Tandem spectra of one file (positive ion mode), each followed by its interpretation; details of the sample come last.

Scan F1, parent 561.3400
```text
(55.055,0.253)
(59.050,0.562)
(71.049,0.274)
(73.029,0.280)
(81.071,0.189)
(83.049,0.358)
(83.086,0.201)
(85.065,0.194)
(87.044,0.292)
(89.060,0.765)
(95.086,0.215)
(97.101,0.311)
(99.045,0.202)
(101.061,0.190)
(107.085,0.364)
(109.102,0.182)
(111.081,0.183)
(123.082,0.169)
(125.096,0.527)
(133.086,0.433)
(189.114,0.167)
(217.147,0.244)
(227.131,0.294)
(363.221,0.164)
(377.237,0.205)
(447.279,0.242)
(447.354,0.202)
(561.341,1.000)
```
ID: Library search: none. No confident formula. Fragments with one fitting formula: 123.082 C8H11O+, 111.081 C7H11O+, 109.102 C8H13+, 101.061 C5H9O2+, 97.101 C7H13+, 95.086 C7H11+, 89.060 C4H9O2+, 87.044 C4H7O2+, 83.086 C6H11+, 81.071 C6H9+, 73.029 C3H5O2+, 59.050 C3H7O+, 55.055 C4H7+. Often a marker: 89.060 (polyethylene glycol unit); isomers are possible. It comes off at 4.6 min.

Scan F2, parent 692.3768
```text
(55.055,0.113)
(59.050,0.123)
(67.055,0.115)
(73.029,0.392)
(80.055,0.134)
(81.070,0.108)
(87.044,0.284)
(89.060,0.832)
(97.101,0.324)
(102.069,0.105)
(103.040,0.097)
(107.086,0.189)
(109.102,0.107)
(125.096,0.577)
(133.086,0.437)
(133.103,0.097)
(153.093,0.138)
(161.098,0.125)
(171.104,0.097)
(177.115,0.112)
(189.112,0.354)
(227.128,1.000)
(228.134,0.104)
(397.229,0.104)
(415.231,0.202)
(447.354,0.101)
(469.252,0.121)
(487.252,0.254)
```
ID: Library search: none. No confident formula. Fragments with one fitting formula: 109.102 C8H13+, 107.086 C8H11+, 97.101 C7H13+, 89.060 C4H9O2+, 87.044 C4H7O2+, 81.070 C6H9+, 73.029 C3H5O2+, 67.055 C5H7+, 59.050 C3H7O+, 55.055 C4H7+. Often a marker: 89.060 (polyethylene glycol unit); isomers are possible. It comes off at 4.6 min.

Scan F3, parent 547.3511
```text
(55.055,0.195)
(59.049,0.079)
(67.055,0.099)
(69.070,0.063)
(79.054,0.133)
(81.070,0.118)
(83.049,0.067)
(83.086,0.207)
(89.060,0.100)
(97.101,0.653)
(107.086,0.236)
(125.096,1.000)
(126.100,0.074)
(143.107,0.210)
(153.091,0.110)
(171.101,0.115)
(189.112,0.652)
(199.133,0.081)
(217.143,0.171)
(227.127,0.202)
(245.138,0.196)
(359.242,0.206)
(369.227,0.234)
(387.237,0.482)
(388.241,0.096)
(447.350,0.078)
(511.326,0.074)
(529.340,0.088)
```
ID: C28H51O10+; most likely C28H50O10 as [M+H]+. No structure assigned. It comes off at 4.6 min.
Peak assignments: m/z 55.055 C4H7+; m/z 59.049 C3H7O+; m/z 67.055 C5H7+; m/z 69.070 C5H9+; m/z 79.054 C6H7+; m/z 81.070 C6H9+; m/z 83.049 C5H7O+; m/z 83.086 C6H11+; m/z 89.060 C4H9O2+; m/z 97.101 C7H13+; m/z 107.086 C8H11+; m/z 143.107 C8H15O2+; m/z 153.091 C9H13O2+; m/z 171.101 C9H15O3+; m/z 189.112 C9H17O4+; m/z 199.133 C11H19O3+; m/z 217.143 C11H21O4+; m/z 227.127 C12H19O4+; m/z 245.138 C12H21O5+; m/z 359.242 C19H35O6+; m/z 369.227 C20H33O6+; m/z 387.237 C20H35O7+; m/z 511.326 C28H47O8+ (2 H2O lost); m/z 529.340 C28H49O9+ (H2O lost)

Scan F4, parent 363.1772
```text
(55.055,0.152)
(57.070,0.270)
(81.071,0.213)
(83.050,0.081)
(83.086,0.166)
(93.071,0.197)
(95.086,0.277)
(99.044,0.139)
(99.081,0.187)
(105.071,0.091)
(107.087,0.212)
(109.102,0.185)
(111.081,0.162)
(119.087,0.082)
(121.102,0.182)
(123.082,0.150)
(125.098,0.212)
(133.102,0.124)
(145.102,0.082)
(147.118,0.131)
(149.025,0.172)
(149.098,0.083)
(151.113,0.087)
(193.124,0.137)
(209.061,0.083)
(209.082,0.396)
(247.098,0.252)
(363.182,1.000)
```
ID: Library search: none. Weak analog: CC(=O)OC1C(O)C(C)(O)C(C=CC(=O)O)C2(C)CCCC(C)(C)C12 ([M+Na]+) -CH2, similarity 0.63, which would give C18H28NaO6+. Tentative formulas, best first: C20H27O6+ (91% of fragment height). Fragments with one fitting formula: 133.102 C10H13+, 123.082 C8H11O+, 121.102 C9H13+, 109.102 C8H13+, 107.087 C8H11+, 105.071 C8H9+, 99.081 C6H11O+, 95.086 C7H11+, 93.071 C7H9+, 83.086 C6H11+, 81.071 C6H9+, 57.070 C4H9+, 55.055 C4H7+. It comes off at 4.6 min.

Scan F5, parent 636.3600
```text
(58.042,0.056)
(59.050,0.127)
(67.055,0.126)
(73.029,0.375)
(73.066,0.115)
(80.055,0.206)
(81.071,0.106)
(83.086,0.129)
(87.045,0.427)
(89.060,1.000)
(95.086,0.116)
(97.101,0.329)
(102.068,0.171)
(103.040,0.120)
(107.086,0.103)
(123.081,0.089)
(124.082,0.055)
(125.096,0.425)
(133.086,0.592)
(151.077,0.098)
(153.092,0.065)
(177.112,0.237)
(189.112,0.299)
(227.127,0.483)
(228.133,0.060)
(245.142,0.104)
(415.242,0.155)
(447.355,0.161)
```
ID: C30H54NO13+; most likely C30H50O13 as [M+NH4]+. No structure assigned. A better scan would help confirm this. It comes off at 4.6 min.
Peak assignments: m/z 59.050 C3H7O+; m/z 67.055 C5H7+; m/z 73.029 C3H5O2+; m/z 73.066 C4H9O+; m/z 81.071 C6H9+; m/z 83.086 C6H11+; m/z 87.045 C4H7O2+; m/z 89.060 C4H9O2+; m/z 95.086 C7H11+; m/z 97.101 C7H13+; m/z 103.040 C4H7O3+; m/z 107.086 C8H11+; m/z 123.081 C8H11O+; m/z 133.086 C6H13O3+; m/z 153.092 C9H13O2+; m/z 177.112 C8H17O4+; m/z 189.112 C9H17O4+; m/z 227.127 C12H19O4+

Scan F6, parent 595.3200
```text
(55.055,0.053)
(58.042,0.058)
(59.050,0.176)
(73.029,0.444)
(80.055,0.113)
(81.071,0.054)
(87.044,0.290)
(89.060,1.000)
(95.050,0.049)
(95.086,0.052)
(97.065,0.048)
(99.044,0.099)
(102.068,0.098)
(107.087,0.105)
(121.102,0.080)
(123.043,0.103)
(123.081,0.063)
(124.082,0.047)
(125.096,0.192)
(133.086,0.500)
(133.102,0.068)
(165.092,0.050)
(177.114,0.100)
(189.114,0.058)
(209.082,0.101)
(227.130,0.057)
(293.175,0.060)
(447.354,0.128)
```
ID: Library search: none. No confident formula. Fragments with one fitting formula: 133.102 C10H13+, 121.102 C9H13+, 107.087 C8H11+, 95.086 C7H11+, 89.060 C4H9O2+, 87.044 C4H7O2+, 81.071 C6H9+, 73.029 C3H5O2+, 59.050 C3H7O+, 55.055 C4H7+. Often a marker: 89.060 (polyethylene glycol unit); isomers are possible. It comes off at 4.6 min.

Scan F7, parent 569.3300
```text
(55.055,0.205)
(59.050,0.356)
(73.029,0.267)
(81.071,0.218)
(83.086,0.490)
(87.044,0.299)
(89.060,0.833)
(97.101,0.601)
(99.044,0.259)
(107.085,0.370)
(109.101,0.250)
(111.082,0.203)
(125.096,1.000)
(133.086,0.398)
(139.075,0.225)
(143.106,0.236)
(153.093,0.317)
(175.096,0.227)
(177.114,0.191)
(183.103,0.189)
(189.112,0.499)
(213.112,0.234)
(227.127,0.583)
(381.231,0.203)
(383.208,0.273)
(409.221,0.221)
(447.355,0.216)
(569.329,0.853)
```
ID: Tentative composition C28H50NaO10+. It comes off at 4.7 min.
Peak assignments: m/z 55.055 C4H7+; m/z 59.050 C3H7O+; m/z 73.029 C3H5O2+; m/z 81.071 C6H9+; m/z 83.086 C6H11+; m/z 87.044 C4H7O2+; m/z 89.060 C4H9O2+; m/z 97.101 C7H13+; m/z 99.044 C5H7O2+; m/z 107.085 C8H11+; m/z 109.101 C8H13+; m/z 111.082 C7H11O+; m/z 133.086 C6H13O3+; m/z 139.075 C8H11O2+; m/z 143.106 C8H15O2+; m/z 175.096 C8H15O4+; m/z 183.103 C10H15O3+; m/z 189.112 C9H17O4+; m/z 383.208 C20H31O7+; m/z 409.221 C20H34NaO7+; m/z 569.329 C28H50NaO10+ (precursor)

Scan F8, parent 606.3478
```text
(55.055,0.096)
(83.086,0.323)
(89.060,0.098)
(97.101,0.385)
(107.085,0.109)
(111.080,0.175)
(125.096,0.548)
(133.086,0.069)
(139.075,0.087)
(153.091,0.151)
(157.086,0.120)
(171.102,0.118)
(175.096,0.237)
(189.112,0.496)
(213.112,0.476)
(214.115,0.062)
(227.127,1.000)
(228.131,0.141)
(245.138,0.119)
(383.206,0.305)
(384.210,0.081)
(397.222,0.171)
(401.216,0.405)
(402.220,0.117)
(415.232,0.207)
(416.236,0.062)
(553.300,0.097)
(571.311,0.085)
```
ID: Tentative composition C29H52NO12+. It comes off at 4.7 min.
Peak assignments: m/z 55.055 C4H7+; m/z 83.086 C6H11+; m/z 89.060 C4H9O2+; m/z 97.101 C7H13+; m/z 107.085 C8H11+; m/z 111.080 C7H11O+; m/z 133.086 C6H13O3+; m/z 139.075 C8H11O2+; m/z 153.091 C9H13O2+; m/z 157.086 C8H13O3+; m/z 171.102 C9H15O3+; m/z 175.096 C8H15O4+; m/z 189.112 C9H17O4+; m/z 213.112 C11H17O4+; m/z 227.127 C12H19O4+; m/z 245.138 C12H21O5+; m/z 383.206 C20H31O7+; m/z 397.222 C21H33O7+; m/z 401.216 C20H33O8+; m/z 415.232 C21H35O8+; m/z 553.300 C29H45O10+ (2 H2O + NH3 lost); m/z 571.311 C29H47O11+ (H2O + NH3 lost)

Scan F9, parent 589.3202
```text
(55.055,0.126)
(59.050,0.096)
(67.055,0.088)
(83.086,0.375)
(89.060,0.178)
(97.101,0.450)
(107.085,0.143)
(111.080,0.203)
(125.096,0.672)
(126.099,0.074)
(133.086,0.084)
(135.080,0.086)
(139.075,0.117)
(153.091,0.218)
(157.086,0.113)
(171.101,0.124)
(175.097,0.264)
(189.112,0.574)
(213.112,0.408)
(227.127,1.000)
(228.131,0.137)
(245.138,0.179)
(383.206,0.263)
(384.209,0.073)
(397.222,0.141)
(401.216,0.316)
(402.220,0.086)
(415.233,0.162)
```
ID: Tentative composition C29H49O12+. It comes off at 4.7 min.
Peak assignments: m/z 55.055 C4H7+; m/z 59.050 C3H7O+; m/z 67.055 C5H7+; m/z 83.086 C6H11+; m/z 89.060 C4H9O2+; m/z 97.101 C7H13+; m/z 107.085 C8H11+; m/z 111.080 C7H11O+; m/z 133.086 C6H13O3+; m/z 135.080 C9H11O+; m/z 139.075 C8H11O2+; m/z 153.091 C9H13O2+; m/z 157.086 C8H13O3+; m/z 171.101 C9H15O3+; m/z 175.097 C8H15O4+; m/z 189.112 C9H17O4+; m/z 213.112 C11H17O4+; m/z 227.127 C12H19O4+; m/z 245.138 C12H21O5+; m/z 383.206 C20H31O7+; m/z 397.222 C21H33O7+; m/z 401.216 C20H33O8+; m/z 415.233 C21H35O8+

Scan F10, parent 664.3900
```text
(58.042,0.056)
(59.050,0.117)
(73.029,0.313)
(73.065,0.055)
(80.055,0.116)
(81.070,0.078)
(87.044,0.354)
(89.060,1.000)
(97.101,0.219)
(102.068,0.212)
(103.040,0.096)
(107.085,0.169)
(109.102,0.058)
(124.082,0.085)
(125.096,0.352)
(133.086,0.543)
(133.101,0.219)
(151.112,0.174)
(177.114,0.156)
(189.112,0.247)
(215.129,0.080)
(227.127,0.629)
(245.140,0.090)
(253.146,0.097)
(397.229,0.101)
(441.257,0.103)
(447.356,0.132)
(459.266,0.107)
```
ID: C32H58NO13+; most likely C32H54O13 as [M+NH4]+. No structure assigned. A better scan would help confirm this. It comes off at 4.7 min.
Peak assignments: m/z 59.050 C3H7O+; m/z 73.029 C3H5O2+; m/z 73.065 C4H9O+; m/z 81.070 C6H9+; m/z 87.044 C4H7O2+; m/z 89.060 C4H9O2+; m/z 97.101 C7H13+; m/z 103.040 C4H7O3+; m/z 107.085 C8H11+; m/z 109.102 C8H13+; m/z 133.086 C6H13O3+; m/z 133.101 C10H13+; m/z 151.112 C10H15O+; m/z 189.112 C9H17O4+; m/z 215.129 C11H19O4+; m/z 227.127 C12H19O4+; m/z 245.140 C12H21O5+

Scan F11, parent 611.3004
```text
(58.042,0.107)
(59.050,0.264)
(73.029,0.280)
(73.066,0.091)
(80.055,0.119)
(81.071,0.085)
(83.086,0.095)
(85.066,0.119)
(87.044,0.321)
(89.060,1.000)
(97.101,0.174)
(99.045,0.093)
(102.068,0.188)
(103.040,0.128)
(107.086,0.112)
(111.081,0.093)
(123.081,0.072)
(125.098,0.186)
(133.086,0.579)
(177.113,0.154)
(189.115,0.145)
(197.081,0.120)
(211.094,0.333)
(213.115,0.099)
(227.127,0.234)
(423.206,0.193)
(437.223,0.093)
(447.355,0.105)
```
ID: Tentative composition C29H48NaO12+. It comes off at 4.7 min.
Peak assignments: m/z 59.050 C3H7O+; m/z 73.029 C3H5O2+; m/z 73.066 C4H9O+; m/z 81.071 C6H9+; m/z 83.086 C6H11+; m/z 85.066 C5H9O+; m/z 87.044 C4H7O2+; m/z 89.060 C4H9O2+; m/z 97.101 C7H13+; m/z 99.045 C5H7O2+; m/z 103.040 C4H7O3+; m/z 107.086 C8H11+; m/z 111.081 C7H11O+; m/z 123.081 C8H11O+; m/z 133.086 C6H13O3+; m/z 177.113 C8H17O4+; m/z 197.081 C10H13O4+; m/z 211.094 C9H16NaO4+

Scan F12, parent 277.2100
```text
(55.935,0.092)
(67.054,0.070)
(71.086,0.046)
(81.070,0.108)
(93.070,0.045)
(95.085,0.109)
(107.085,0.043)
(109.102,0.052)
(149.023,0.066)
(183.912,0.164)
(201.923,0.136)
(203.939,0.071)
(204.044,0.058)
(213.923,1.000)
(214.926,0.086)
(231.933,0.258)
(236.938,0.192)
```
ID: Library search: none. No confident formula. Fragments with one fitting formula: 67.054 C5H7+. It comes off at 4.7 min.

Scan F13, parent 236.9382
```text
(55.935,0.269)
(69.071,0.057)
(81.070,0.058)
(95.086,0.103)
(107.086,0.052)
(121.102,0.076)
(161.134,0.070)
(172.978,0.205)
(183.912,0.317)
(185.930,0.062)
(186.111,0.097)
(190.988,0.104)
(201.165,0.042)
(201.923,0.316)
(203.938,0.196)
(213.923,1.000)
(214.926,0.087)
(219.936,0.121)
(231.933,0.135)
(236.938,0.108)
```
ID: Reads as inorganic or metal-containing ion. It comes off at 4.7 min.

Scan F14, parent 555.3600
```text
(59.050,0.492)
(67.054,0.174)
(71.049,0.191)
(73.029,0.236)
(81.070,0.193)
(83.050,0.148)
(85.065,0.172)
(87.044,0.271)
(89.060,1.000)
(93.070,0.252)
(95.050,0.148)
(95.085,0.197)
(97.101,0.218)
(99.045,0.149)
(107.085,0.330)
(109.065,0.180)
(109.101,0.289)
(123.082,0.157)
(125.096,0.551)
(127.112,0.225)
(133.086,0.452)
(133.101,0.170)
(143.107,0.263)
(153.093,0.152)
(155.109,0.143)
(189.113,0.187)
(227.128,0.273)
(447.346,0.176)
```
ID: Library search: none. No confident formula. Fragments with one fitting formula: 133.101 C10H13+, 123.082 C8H11O+, 109.101 C8H13+, 97.101 C7H13+, 95.085 C7H11+, 89.060 C4H9O2+, 87.044 C4H7O2+, 81.070 C6H9+, 73.029 C3H5O2+, 67.054 C5H7+, 59.050 C3H7O+. Often a marker: 89.060 (polyethylene glycol unit); isomers are possible. It comes off at 4.7 min.

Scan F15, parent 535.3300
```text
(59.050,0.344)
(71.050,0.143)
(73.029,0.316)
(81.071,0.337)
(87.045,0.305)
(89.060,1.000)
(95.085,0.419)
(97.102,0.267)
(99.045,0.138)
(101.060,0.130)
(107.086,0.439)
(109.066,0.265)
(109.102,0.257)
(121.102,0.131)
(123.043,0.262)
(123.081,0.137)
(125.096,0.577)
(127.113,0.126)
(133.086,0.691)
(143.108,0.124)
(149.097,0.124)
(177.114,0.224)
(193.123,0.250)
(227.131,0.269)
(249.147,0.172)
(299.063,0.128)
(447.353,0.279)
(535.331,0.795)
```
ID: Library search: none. No confident formula. Fragments with one fitting formula: 127.113 C8H15O+, 121.102 C9H13+, 109.102 C8H13+, 109.066 C7H9O+, 107.086 C8H11+, 97.102 C7H13+, 95.085 C7H11+, 89.060 C4H9O2+, 87.045 C4H7O2+, 81.071 C6H9+, 73.029 C3H5O2+, 59.050 C3H7O+. Often a marker: 89.060 (polyethylene glycol unit); isomers are possible. It comes off at 4.7 min.

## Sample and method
Species: Homo sapiens
Mass spectrometer: Q Exactive
Preparation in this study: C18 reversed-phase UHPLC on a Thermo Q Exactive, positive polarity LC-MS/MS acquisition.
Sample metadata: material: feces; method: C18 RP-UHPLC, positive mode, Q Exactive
Study: ONR HumanStudy
